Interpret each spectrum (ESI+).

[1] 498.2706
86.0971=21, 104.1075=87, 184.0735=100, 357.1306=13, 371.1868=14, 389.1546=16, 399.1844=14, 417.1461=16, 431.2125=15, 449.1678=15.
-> Fragments with one fitting formula: 104.1075 C5H14NO+, 86.0971 C5H12N+. It comes off at 9.5 min.

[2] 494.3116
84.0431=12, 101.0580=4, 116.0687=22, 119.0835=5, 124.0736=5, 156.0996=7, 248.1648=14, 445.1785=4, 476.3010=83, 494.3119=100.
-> The ion is C27H44NO7+. A better scan would help confirm this. Confidence 0.96. It comes off at 9.3 min.
Assigned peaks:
  m/z 494.3119 C27H44NO7+ precursor
  m/z 476.3010 C27H42NO6+ (H2O lost)
  m/z 248.1648 C15H22NO2+

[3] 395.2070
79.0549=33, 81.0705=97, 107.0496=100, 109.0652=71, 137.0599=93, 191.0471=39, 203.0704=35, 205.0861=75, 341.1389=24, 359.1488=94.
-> Likely formula C21H30O7 ([M+H]+, ion C21H31O7+). Confidence 0.71. It comes off at 9.4 min.
Assigned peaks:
  m/z 205.0861 C12H13O3+ (C9H18O4 lost)
  m/z 203.0704 C12H11O3+ (C9H20O4 lost)
  m/z 137.0599 C8H9O2+
  m/z 109.0652 C7H9O+
  m/z 107.0496 C7H7O+
  m/z 81.0705 C6H9+
  m/z 79.0549 C6H7+

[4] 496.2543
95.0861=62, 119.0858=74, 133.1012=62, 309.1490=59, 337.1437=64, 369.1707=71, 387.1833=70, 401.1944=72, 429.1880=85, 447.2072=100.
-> The ion is C25H38NO9+. Confidence 1.00. It comes off at 9.3 min.
Assigned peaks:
  m/z 369.1707 C22H25O5+ (C3H13NO4 lost)
  m/z 133.1012 C10H13+
  m/z 119.0858 C9H11+
  m/z 95.0861 C7H11+

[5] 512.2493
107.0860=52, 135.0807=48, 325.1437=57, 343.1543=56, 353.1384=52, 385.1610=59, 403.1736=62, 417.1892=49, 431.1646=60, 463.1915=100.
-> Likely formula C25H34O10 ([M+NH4]+, ion C25H38NO10+). It comes off at 9.4 min.

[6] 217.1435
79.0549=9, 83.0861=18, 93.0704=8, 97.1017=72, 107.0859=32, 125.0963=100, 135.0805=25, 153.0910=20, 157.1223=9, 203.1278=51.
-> [M+H]+ of C11H20O4, probably Dimethyl azelate, COC(=O)CCCCCCCC(=O)OC. Likely class: Fatty Acyls. Confidence 0.71. It comes off at 9.2 min.
Assigned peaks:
  m/z 203.1278 C10H19O4+ (CH2 lost)
  m/z 157.1223 C9H17O2+ (*CCCCCCCC(=O)OC)
  m/z 153.0910 C9H13O2+ (C2H8O2 lost)
  m/z 135.0805 C9H11O+ (C2H10O3 lost)
  m/z 125.0963 C8H13O+ (C3H8O3 lost)
  m/z 107.0859 C8H11+ (C3H10O4 lost)
  m/z 97.1017 C7H13+ (C4H8O4 lost)
  m/z 93.0704 C7H9+ (C4H12O4 lost)
  m/z 83.0861 C6H11+ (C5H10O4 lost)
  m/z 79.0549 C6H7+ (C5H14O4 lost)
Possible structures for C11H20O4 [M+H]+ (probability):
  71% Dimethyl azelate, COC(=O)CCCCCCCC(=O)OC
  4% 10-Methoxy-10-oxodecanoic acid, COC(=O)CCCCCCCCC(=O)O
  25% none of these

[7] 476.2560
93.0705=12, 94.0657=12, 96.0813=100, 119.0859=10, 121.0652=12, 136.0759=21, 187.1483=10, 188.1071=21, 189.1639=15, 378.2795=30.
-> Neutral losses: H3PO4 to 378.2795. Fragments with one fitting formula: 136.0759 C8H10NO+, 121.0652 C8H9O+, 119.0859 C9H11+, 96.0813 C6H10N+, 94.0657 C6H8N+, 93.0705 C7H9+. Ranked ion formulas (unconfirmed): C26H39NO5P+ 0.36. It comes off at 9.5 min.

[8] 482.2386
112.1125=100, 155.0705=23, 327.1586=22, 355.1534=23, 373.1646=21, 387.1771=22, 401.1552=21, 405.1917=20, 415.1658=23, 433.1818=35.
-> The ion is C24H36NO9+. A better scan would help confirm this. Confidence 0.98. It comes off at 9.4 min.
Assigned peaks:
  m/z 405.1917 C22H29O7+ (C2H7NO2 lost)
  m/z 373.1646 C21H25O6+ (C3H11NO3 lost)
  m/z 155.0705 C8H11O3+

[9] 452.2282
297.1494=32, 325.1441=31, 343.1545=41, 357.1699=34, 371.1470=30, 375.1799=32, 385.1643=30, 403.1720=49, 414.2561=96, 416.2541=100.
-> Likely formula C23H30O8 ([M+NH4]+, ion C23H34NO8+). It comes off at 9.5 min.

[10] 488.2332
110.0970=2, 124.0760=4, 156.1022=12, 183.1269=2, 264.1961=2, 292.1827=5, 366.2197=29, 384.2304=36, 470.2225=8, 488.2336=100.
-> Fragments with one fitting formula: 156.1022 C8H14NO2+, 124.0760 C7H10NO+, 110.0970 C7H12N+. It comes off at 9.4 min.

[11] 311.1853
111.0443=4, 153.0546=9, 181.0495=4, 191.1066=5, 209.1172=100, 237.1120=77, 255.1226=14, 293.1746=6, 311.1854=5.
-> Likely formula C17H26O5 ([M+H]+, ion C17H27O5+). Confidence 0.83. It comes off at 9.2 min.
Assigned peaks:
  m/z 311.1854 C17H27O5+ precursor
  m/z 209.1172 C12H17O3+ (C5H10O2 lost)
  m/z 191.1066 C12H15O2+ (C5H12O3 lost)
  m/z 181.0495 C9H9O4+ (C8H18O lost)
  m/z 153.0546 C8H9O3+ (C9H18O2 lost)
  m/z 111.0443 C6H7O2+

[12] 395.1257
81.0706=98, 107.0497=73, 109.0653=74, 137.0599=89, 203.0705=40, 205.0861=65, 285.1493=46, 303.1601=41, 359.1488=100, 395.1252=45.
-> Fragments with one fitting formula: 109.0653 C7H9O+, 107.0497 C7H7O+, 81.0706 C6H9+. It comes off at 9.5 min.

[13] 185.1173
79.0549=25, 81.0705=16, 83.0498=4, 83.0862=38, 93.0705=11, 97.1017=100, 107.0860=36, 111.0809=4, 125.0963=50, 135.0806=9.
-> Tentatively COC(=O)CCCCCCCC(=O)O (C10H18O4, [M+H-H2O]+). Confidence 0.60. It comes off at 9.2 min.
Assigned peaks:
  m/z 135.0806 C9H11O+ (CH6O2 lost)
  m/z 125.0963 C8H13O+ (C2H4O2 lost)
  m/z 111.0809 C7H11O+ (C3H6O2 lost)
  m/z 107.0860 C8H11+ (C2H6O3 lost)
  m/z 97.1017 C7H13+ (C3H4O3 lost)
  m/z 93.0705 C7H9+ (C3H8O3 lost)
  m/z 83.0862 C6H11+ (C4H6O3 lost)
  m/z 83.0498 C5H7O+ (C5H10O2 lost)
  m/z 81.0705 C6H9+ (C4H8O3 lost)
  m/z 79.0549 C6H7+ (C4H10O3 lost)
Possible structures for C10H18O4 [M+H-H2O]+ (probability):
  60% COC(=O)CCCCCCCC(=O)O
  6% Sebacic acid, O=C(O)CCCCCCCCC(=O)O
  34% none of these

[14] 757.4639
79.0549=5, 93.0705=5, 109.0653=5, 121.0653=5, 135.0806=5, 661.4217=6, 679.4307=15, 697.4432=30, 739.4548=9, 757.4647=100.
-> Likely formula C42H64N2O10 ([M+H]+, ion C42H65N2O10+). Confidence 0.71. It comes off at 9.4 min.
Assigned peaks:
  m/z 757.4647 C42H65N2O10+ precursor
  m/z 739.4548 C42H63N2O9+ (H2O lost)
  m/z 697.4432 C40H61N2O8+ (C2H4O2 lost)
  m/z 679.4307 C37H61NO10+•
  m/z 661.4217 C40H57N2O6+ (C2H8O4 lost)
  m/z 135.0806 C9H11O+
  m/z 121.0653 C8H9O+
  m/z 109.0653 C7H9O+
  m/z 93.0705 C7H9+
  m/z 79.0549 C6H7+

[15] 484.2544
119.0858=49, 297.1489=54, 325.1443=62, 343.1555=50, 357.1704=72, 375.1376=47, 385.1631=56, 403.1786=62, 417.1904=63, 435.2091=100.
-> The ion is C24H38NO9+. Confidence 1.00. It comes off at 9.3 min.
Assigned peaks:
  m/z 357.1704 C21H25O5+ (C3H13NO4 lost)
  m/z 119.0858 C9H11+

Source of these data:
Source given for the study: environmental samples
MS platform: Q Exactive
Preparation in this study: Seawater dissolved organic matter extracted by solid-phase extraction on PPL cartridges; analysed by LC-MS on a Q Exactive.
Extract: solid-phase extraction, PPL cartridge
Setting: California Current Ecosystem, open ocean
Material: seawater dissolved organic matter
Title: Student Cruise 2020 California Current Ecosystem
